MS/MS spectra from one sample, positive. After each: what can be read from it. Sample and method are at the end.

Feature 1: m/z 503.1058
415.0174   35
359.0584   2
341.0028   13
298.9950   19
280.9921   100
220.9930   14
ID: Reads as siloxane background ion. This scan alone may not settle the call. Elutes at 55.6 min.

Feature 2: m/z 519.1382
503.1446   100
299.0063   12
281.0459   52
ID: Reads as siloxane background ion. This scan alone may not settle the call. Elutes at 55.7 min.

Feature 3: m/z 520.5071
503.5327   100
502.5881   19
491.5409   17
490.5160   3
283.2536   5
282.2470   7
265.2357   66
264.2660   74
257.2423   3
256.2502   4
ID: Best ion formula, uncertain: C34H66NO2+. This scan alone may not settle the call. Much of the strong signal is not assigned to this ion. Elutes at 56.0 min.

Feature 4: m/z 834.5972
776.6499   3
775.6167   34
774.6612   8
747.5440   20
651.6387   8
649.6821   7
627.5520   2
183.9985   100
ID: Best ion formula, uncertain: C48H85NO8P+. This scan alone may not settle the call. Elutes at 55.1 min.

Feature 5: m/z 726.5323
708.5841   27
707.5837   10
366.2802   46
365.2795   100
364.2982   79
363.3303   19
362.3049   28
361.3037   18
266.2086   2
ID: Best ion formula, uncertain: C41H75NO7P+. The selected precursor is its M+2 isotope peak. Elutes at 55.4 min.

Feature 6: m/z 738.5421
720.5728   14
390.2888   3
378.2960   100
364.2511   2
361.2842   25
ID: The ion is C42H77NO7P+. This scan alone may not settle the call. Elutes at 56.4 min.

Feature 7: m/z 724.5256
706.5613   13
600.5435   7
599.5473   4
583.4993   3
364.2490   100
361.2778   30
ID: Best ion formula, uncertain: C41H75NO7P+. Likely class: Glycerophospholipids. Elutes at 56.1 min.

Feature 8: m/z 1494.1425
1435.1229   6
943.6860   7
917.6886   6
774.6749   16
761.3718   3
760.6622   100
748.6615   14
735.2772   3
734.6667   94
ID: Best ion formula, uncertain: C80H164N2NaO16P2+. This ion alone may not settle the call. Much of the strong signal is not assigned to this ion. Elutes at 55.4 min.

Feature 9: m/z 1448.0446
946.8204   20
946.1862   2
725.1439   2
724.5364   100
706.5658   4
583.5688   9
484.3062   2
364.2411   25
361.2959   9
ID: Best ion formula, uncertain: C82H149N2O14P2+. This ion alone may not settle the call. Much of the strong signal is not assigned to this ion. Elutes at 55.4 min.

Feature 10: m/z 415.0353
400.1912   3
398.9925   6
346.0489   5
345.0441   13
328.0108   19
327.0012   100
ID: Reads as inorganic or metal-containing ion. This scan alone may not settle the call. Elutes at 55.6 min.

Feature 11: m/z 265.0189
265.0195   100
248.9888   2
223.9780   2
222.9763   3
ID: Reads as inorganic or metal-containing ion. Elutes at 55.6 min.

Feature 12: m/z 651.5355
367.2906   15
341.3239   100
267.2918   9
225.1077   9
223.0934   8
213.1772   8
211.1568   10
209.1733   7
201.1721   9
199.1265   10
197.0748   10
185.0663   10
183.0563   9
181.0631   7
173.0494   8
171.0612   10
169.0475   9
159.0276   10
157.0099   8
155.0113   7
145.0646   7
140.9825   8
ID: The ion is C43H71O4+. This scan alone may not settle the call. Much of the strong signal is not assigned to this ion. Elutes at 56.3 min.

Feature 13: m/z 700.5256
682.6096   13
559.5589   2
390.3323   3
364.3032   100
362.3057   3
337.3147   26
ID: The ion is C39H75NO7P+. This scan alone may not settle the call. Elutes at 56.3 min.

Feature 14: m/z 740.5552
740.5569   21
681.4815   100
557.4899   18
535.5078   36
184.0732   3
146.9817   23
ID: Mass differences fit C3H9N to 681.4815. Fragment formulas: 681.4815 C37H71NaO7P+, 535.5078 C35H67O3+, 146.9817 C2H5NaO4P+. Tentatively the lipid PC O-32:1 (C40H80NO7P, [M+Na]+). Elutes at 55.2 min.

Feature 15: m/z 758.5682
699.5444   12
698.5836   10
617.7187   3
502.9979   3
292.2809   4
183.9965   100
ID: Best ion formula, uncertain: C42H81NO8P+. This scan alone may not settle the call. Elutes at 56.0 min.

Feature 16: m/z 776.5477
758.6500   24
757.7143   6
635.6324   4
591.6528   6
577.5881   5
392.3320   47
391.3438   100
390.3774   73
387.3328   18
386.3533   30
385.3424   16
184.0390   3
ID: Best ion formula, uncertain: C45H77NO7P+. The selected precursor is its M+2 isotope peak. Elutes at 55.1 min.

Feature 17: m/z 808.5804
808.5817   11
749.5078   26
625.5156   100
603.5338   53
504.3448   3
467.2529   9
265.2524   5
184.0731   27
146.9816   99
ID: Mass differences fit C3H9N to 749.5078. Tentatively the lipid PC 36:2 (C44H84NO8P, [M+Na]+). This scan alone may not settle the call. Elutes at 56.3 min.

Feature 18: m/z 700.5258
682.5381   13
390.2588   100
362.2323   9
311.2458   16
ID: Best ion formula, uncertain: C39H75NO7P+. Elutes at 55.3 min.

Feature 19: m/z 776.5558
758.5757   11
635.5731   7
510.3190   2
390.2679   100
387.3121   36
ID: Best ion formula, uncertain: C45H79NO7P+. Elutes at 56.1 min.

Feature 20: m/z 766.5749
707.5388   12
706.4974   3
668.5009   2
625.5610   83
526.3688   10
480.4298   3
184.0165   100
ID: Best ion formula, uncertain: C44H81NO7P+. This scan alone may not settle the call. Elutes at 55.3 min.

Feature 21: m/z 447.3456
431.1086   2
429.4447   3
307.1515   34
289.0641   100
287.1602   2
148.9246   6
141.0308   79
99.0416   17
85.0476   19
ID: Best ion formula, uncertain: C28H47O4+. This scan alone may not settle the call. Much of the strong signal is not assigned to this ion. Elutes at 56.4 min.

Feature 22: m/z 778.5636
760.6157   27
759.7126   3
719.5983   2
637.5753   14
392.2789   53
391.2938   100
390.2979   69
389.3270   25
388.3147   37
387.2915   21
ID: Best ion formula, uncertain: C45H79NO7P+. The selected precursor is its M+2 isotope peak. Elutes at 56.2 min.

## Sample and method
Organism: Homo sapiens
MS platform: LTQ Orbitrap Velos
Treatment: MERS-CoV delta35 mutant infection
Time: 3 hours
Method: lipidomics, positive mode
Material: Calu-3 2B4 cells
Project: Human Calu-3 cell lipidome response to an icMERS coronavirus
